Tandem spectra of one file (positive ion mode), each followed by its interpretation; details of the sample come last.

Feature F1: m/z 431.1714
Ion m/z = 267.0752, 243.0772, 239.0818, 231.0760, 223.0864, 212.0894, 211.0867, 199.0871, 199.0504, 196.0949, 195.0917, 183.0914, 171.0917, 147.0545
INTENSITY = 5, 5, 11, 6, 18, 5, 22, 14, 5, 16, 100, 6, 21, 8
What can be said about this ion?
Best ion formula, uncertain: C24H23N4O4+. (p = 0.80). Retention 310 s.

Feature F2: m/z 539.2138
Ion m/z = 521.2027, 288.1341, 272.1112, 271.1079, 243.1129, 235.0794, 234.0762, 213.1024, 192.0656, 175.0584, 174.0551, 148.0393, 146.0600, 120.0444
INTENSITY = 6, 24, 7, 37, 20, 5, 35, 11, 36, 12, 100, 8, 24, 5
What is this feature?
C27H31N4O8+; most likely C27H30N4O8 as [M+H]+. No structure assigned. (p = 0.85). Retention 314 s.

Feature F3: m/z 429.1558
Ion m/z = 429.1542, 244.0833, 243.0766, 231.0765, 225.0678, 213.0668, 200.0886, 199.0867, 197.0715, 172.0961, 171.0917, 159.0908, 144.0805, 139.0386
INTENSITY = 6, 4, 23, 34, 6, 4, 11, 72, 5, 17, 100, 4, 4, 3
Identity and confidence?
Best ion formula, uncertain: C24H21N4O4+. (p = 0.80). Retention 318 s.

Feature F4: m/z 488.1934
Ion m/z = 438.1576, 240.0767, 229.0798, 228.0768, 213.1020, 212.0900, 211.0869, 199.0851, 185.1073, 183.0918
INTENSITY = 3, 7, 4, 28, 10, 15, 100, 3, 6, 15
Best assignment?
C26H26N5O5+; most likely C26H25N5O5 as [M+H]+. No structure assigned. Class: Diazanaphthalenes. (p = 0.86). Retention 319 s.
Candidates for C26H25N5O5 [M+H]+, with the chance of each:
- COC1(C)N=C(O)C(CC2(O)c3ccccc3N3C(=O)C4(CC4)NC32)n2c1nc1ccccc1c2=O (in silico) 17%
- something else 83%

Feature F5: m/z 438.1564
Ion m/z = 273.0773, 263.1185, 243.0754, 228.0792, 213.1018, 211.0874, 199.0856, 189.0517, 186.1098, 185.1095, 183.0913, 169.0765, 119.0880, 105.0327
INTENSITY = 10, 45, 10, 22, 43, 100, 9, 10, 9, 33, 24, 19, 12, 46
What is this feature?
Best ion formula, uncertain: C25H20N5O3+. (p = 0.80). Retention 320 s.

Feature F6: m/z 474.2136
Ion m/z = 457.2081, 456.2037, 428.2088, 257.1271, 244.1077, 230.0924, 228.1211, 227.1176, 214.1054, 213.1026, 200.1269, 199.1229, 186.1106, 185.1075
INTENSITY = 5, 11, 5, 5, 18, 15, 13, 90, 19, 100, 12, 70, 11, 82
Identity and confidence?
Losses from the precursor: H2O to 456.2037. C26H28N5O4+; most likely C26H27N5O4 as [M+H]+. No structure assigned. Class: Diazanaphthalenes. (p = 0.88). Retention 321 s.
Candidates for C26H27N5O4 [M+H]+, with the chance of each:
- Fumiquinazoline S, CC1NC(=O)C(CC2(O)c3ccccc3N3C(=O)C(C(C)C)NC32)n2c1nc1ccccc1c2=O 7%
- Fiscalin A, CC1NC2N(C1=O)c1ccccc1C2(O)CC1C(O)=NC(C(C)C)c2nc3ccccc3c(=O)n21 7%
- CC1NC(=O)C(CC2C(O)c3ccccc3N3C(=O)C(C)(C)NC23)n2c1nc1ccccc1c2=O 4%
- something else 82%

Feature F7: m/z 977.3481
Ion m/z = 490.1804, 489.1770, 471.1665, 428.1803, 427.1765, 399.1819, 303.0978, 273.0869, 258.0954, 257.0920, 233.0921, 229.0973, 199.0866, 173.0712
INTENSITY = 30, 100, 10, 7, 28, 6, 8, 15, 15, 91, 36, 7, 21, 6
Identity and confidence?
C52H49N8O12+; most likely C26H24N4O6 as [2M+H]+. No structure assigned. This ion alone may not settle the call. (p = 0.74). Retention 326 s.

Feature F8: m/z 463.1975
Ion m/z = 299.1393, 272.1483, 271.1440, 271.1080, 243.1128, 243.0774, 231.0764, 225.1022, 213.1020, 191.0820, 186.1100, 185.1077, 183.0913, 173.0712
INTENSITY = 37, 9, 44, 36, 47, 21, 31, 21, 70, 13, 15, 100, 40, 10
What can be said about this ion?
C25H27N4O5+; most likely C25H26N4O5 as [M+H]+. No structure assigned. (p = 0.84). Retention 329 s.

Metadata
Source given for the study: food metagenome
Acquired on: maXis
This injection: material: mold of outer skin of polluted orange; extract: ethanol; method: dilution 1x
Data set: GFOP - Food - Plate16 fruit/veg
Keywords: Global FoodOmics, GFOP, food, fruit, vegetable, metabolome
Accession: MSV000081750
